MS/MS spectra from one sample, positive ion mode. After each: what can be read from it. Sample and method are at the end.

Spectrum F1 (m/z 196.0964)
114.0907;2 = C6H12NO+ (C4H2O2 lost), 132.0797;1 = C9H10N+ (CH2O2 + H2O lost)
134.0959;1 = C9H12N+ (CH2O3 lost), 136.0757;3 = C8H10NO+ (C2H4O2 lost)
138.1272;1, 146.0592;1 = C9H8NO+ (CH6O2 lost)
150.0547;2 = C8H8NO2+ (C2H6O lost), 150.0908;6 = C9H12NO+ (CH2O2 lost)
152.0699;2 = C8H10NO2+ (C2H4O lost), 160.0759;2 = C10H10NO+ (2 H2O lost)
164.0699;1 = C9H10NO2+ (CH4O lost), 164.1062;1
168.0651;4 = C8H10NO3+ (C2H4 lost), 168.1015;1 = C9H14NO2+ (CO lost)
172.9906;2, 178.0492;7
178.0857;17 = C10H12NO2+ (H2O lost), 178.1218;2
190.9982;1, 196.0952;100 = C10H14NO3+ precursor
Assignment: Likely formula C10H13NO3 ([M+H]+, ion C10H14NO3+). RT 0.8 min.
Chance of each structure for C10H13NO3 [M+H]+: 2-(4-hydroxyanilino)butanoic acid, CCC(Nc1ccc(O)cc1)C(=O)O 0.05; 3-(4-hydroxyanilino)butanoic acid, CC(CC(=O)O)Nc1ccc(O)cc1 0.05; 2-(4-hydroxyanilino)-2-methylpropanoic acid, CC(C)(Nc1ccc(O)cc1)C(=O)O 0.03; not listed 0.87

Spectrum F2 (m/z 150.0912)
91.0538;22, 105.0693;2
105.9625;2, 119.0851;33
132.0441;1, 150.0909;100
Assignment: Ion formula C9H12NO+; adduct and structure open. RT 0.9 min.

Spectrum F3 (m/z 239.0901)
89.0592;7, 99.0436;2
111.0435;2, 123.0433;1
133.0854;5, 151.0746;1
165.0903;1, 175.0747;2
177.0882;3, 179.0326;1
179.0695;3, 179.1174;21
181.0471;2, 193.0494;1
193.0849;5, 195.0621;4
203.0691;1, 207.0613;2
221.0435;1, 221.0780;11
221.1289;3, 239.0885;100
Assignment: Mass differences fit CH2O2 to 193.0849, C2H4O2 to 179.0695. Small ions: 133.0854 C6H13O3+, 111.0435 C6H7O2+, 99.0436 C5H7O2+, 89.0592 C4H9O2+. Possible markers: 133.0854 (polyethylene glycol unit), 89.0592 (polyethylene glycol unit). Formula: undetermined. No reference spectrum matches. RT 2.2 min.

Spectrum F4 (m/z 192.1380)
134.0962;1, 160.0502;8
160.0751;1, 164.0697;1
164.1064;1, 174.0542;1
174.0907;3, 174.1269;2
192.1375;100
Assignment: Ion formula probably C12H18NO+. This spectrum alone may not be enough to confirm it. RT 2.3 min.

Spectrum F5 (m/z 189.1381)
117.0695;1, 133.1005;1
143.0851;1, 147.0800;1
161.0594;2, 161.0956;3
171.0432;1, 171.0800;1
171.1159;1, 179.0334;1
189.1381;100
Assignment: Small ions: 143.0851 C11H11+, 133.1005 C10H13+, 117.0695 C9H9+. Formula: undetermined. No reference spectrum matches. RT 3.8 min.

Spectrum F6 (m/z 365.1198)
137.0447;1 = C4H9O5+, 143.1176;4
195.0618;1 = C8H12NaO4+, 205.0826;1 = C10H14NaO3+
209.0780;1 = C9H14NaO4+, 211.1109;1 = C15H15O+
219.1008;1 = C13H15O3+, 221.0775;1 = C10H14NaO4+
223.0561;1 = C9H12NaO5+, 223.0926;1 = C10H16NaO4+
235.0938;1 = C11H16NaO4+, 247.0939;1 = C12H16NaO4+
249.1088;1 = C12H18NaO4+, 261.1086;1 = C13H18NaO4+
263.1258;1, 265.1038;1 = C12H18NaO5+
273.1102;1 = C16H17O4+ (H5NaO4 lost), 277.0672;1 = C12H14NaO6+ (C4H8O2 lost)
277.1035;1 = C13H18NaO5+ (C3H4O3 lost), 291.1197;1 = C14H20NaO5+ (C2H2O3 lost)
303.1182;1, 303.1554;2
305.0991;2 = C14H18NaO6+ (C2H4O2 lost), 305.1348;2
307.1141;2 = C14H20NaO6+ (C2H2O2 lost), 319.1140;1 = C15H20NaO6+ (CH2O2 lost)
319.1529;2, 321.1292;5 = C15H22NaO6+ (CO2 lost)
321.1660;1, 329.1377;1
333.0917;2, 333.1301;1
347.1078;3 = C16H20NaO7+ (H2O lost), 347.1452;6
347.1897;2, 365.1177;100 = C16H22NaO8+ precursor
Assignment: Ion formula probably C16H22NaO8+. RT 4.3 min.

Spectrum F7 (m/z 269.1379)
81.0693;6 = C6H9+, 95.0852;7 = C7H11+
99.0435;5 = C5H7O2+, 113.0595;6 = C6H9O2+
121.1009;5 = C9H13+, 123.0805;5 = C8H11O+
125.0592;5 = C7H9O2+, 135.0802;4 = C9H11O+
135.1169;4 = C10H15+, 141.0156;4
149.0952;6 = C10H13O+, 151.0745;8 = C9H11O2+
169.0851;4 = C9H13O3+, 177.0906;5 = C11H13O2+ (C3H8O3 lost)
177.1638;7, 183.0635;4
187.1116;4 = C13H15O+ (CH6O4 lost), 191.1060;11 = C12H15O2+ (C2H6O3 lost)
195.1010;5 = C11H15O3+ (C3H6O2 lost), 205.1214;10 = C13H17O2+ (CH2O2 + H2O lost)
209.0802;4 = C11H13O4+ (C3H8O lost), 209.1159;10 = C12H17O3+ (C2H4O2 lost)
215.1054;6 = C14H15O2+ (3 H2O lost), 219.1014;4 = C13H15O3+ (CH6O2 lost)
223.0958;4 = C12H15O4+ (C2H6O lost), 223.1313;12 = C13H19O3+ (CH2O2 lost)
233.1167;16 = C14H17O3+ (2 H2O lost), 237.0749;7
237.1092;25, 241.0490;5
241.0843;7, 251.0706;4
251.0927;6, 251.1268;27 = C14H19O4+ (H2O lost)
252.1955;14, 269.1372;100 = C14H21O5+ precursor
Assignment: Likely formula C14H20O5 ([M+H]+, ion C14H21O5+). RT 4.5 min.
Chance of each structure for C14H20O5 [M+H]+: CC1CCC2CC(=O)OC3OC4(C)CCC1C23OO4 0.12; not listed 0.88

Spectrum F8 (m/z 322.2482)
192.1376;20 = C12H18NO+, 209.1642;7 = C12H21N2O+
210.1483;100 = C12H20NO2+, 304.1606;5
304.2344;12, 322.2470;98 = C18H32N3O2+ precursor
Assignment: Likely formula C18H31N3O2 ([M+H]+, ion C18H32N3O2+). RT 5.5 min.

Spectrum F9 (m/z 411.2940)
59.0468;11, 59.0498;45 = C3H7O+
101.0597;8 = C5H9O2+, 103.0750;100 = C5H11O2+
115.0754;7 = C6H11O2+, 117.0907;20 = C6H13O2+
123.0803;5 = C8H11O+, 137.0596;5 = C8H9O2+
151.0750;5 = C9H11O2+, 161.1174;17 = C8H17O3+
163.0738;5 = C10H11O2+, 165.0526;5
165.0907;8 = C10H13O2+, 166.1223;5
193.0840;6, 195.0634;6
207.1003;7 = C12H15O3+, 223.0935;8
225.0737;6, 235.0953;5
239.0887;7, 239.1255;5
251.0882;5, 251.1256;7
253.1057;6, 265.1043;6
269.0980;5, 281.0988;7
307.1507;6, 313.1776;7
339.1025;5, 351.1421;12
379.1346;6, 379.1711;7
393.1472;5, 393.1856;12
Assignment: Likely formula C20H42O8 ([M+H]+, ion C20H43O8+). RT 6.0 min.

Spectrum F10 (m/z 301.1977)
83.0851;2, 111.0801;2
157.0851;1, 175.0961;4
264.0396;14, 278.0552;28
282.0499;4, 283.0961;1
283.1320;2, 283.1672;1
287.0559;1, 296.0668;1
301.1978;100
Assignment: Small ions: 83.0851 C6H11+. Formula: undetermined. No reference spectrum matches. RT 6.1 min.

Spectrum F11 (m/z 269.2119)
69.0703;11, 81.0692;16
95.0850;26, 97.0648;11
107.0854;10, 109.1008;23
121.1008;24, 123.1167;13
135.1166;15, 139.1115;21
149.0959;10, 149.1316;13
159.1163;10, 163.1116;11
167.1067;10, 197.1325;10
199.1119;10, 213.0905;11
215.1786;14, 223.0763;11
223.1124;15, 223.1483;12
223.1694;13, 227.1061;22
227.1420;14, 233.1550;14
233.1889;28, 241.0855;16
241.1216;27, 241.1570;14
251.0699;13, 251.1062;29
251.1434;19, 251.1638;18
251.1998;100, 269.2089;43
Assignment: Mass differences fit C2H6O to 223.1694. Small ions: 149.1316 C11H17+, 139.1115 C9H15O+, 135.1166 C10H15+, 123.1167 C9H15+, 121.1008 C9H13+, 109.1008 C8H13+, 107.0854 C8H11+, 97.0648 C6H9O+, 95.0850 C7H11+, 81.0692 C6H9+. Formula: undetermined. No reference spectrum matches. RT 7.5 min.

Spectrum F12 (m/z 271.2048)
95.0851;4 = C7H11+, 109.1009;10 = C8H13+
145.1008;5 = C11H13+, 155.1066;4
169.1004;4 = C13H13+, 173.0959;5 = C12H13O+ (C7H14 lost)
173.1326;7 = C13H17+ (C6H10O lost), 185.1318;13 = C14H17+ (C5H10O lost)
187.1116;5 = C13H15O+ (C6H12 lost), 187.1471;4 = C14H19+ (C5H8O lost)
197.1322;8 = C15H17+ (C4H10O lost), 199.1475;14 = C15H19+ (C4H8O lost)
201.0904;6, 211.1104;8
211.1480;6 = C16H19+ (C3H8O lost), 213.1637;6 = C16H21+ (C3H6O lost)
215.1059;6, 215.1424;7 = C15H19O+ (C4H8 lost)
225.1259;7, 225.1635;6 = C17H21+ (C2H6O lost)
229.0850;6, 229.1220;9
229.1579;6 = C16H21O+ (C3H6 lost), 243.0642;5
243.0990;8, 243.1366;10
243.1743;6 = C17H23O+ (C2H4 lost), 243.2094;5 = C18H27+ (CO lost)
248.0430;8, 251.0487;5
253.1220;11, 253.1582;17
253.1951;13 = C19H25+ (H2O lost), 254.1112;5
259.0524;5, 271.2050;100 = C19H27O+ precursor
Assignment: Ion formula C19H27O+; adduct and structure open. RT 8.2 min.

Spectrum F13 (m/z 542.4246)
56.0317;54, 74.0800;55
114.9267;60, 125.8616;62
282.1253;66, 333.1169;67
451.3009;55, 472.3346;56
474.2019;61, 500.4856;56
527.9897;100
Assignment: Ion formula C27H60NO9+; adduct and structure open. A better scan would help confirm this. RT 9.4 min.

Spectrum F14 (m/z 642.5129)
57.0702;5 = C4H9+, 71.0852;16 = C5H11+
73.0644;6 = C4H9O+, 85.1007;15 = C6H13+
87.0435;8 = C4H7O2+, 89.0592;100 = C4H9O2+
90.0624;5, 107.0695;7 = C4H11O3+
117.0908;8 = C6H13O2+, 130.0853;6
131.0694;5 = C6H11O3+, 133.0853;91 = C6H13O3+
134.0882;6, 177.1117;25 = C8H17O4+
Assignment: Tentatively CCCCCCCCCCCCCCCOCCOCCOCCOCCOCCOCCOCCOCCOCCO or a related isomer (C33H68O10, [M+NH4]+). Likely class: Organooxygen compounds. RT 11.3 min.
Chance of each structure for C33H68O10 [M+NH4]+: CCCCCCCCCCCCCCCOCCOCCOCCOCCOCCOCCOCCOCCOCCO 0.56; not listed 0.44

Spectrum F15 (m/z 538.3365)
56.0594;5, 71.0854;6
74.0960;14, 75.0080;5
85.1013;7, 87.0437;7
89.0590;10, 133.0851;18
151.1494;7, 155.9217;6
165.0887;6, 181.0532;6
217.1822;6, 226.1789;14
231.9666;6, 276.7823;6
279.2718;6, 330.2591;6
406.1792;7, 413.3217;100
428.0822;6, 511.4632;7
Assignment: Ion formula probably C29H48NO8+. This spectrum alone may not be enough to confirm it. RT 11.5 min.

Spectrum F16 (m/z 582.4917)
56.0852;4, 69.0698;5 = C5H9+
71.0850;16 = C5H11+, 83.0851;4 = C6H11+
85.1007;15 = C6H13+, 89.0592;100
97.1006;10 = C7H13+, 107.0694;9 = C4H11O3+
109.1006;8 = C8H13+, 117.0900;4 = C6H13O2+
130.0854;5, 133.0853;96
133.8221;4, 136.8790;4
141.0887;5, 151.0958;5 = C6H15O4+
155.1767;5, 163.0281;4
177.1116;24, 239.1460;6
272.1064;4, 283.1729;6
318.9187;4, 327.1993;6 = C14H31O8+
341.2698;4, 425.8206;4
477.3154;4, 479.3210;4
518.1223;4, 565.4102;6
Assignment: Tentatively CCCCCCCCCCCCCCCCCOCCOCCOCCOCCOCCOCCOCCO or a related isomer (C31H64O8, [M+NH4]+). Likely class: Organooxygen compounds. RT 11.8 min.
Chance of each structure for C31H64O8 [M+NH4]+: CCCCCCCCCCCCCCCCCOCCOCCOCCOCCOCCOCCOCCO 0.56; not listed 0.44

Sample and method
Source given for the study: environmental samples
MS platform: LTQ Orbitrap Elite
Material: sea spray aerosol on filter
Title: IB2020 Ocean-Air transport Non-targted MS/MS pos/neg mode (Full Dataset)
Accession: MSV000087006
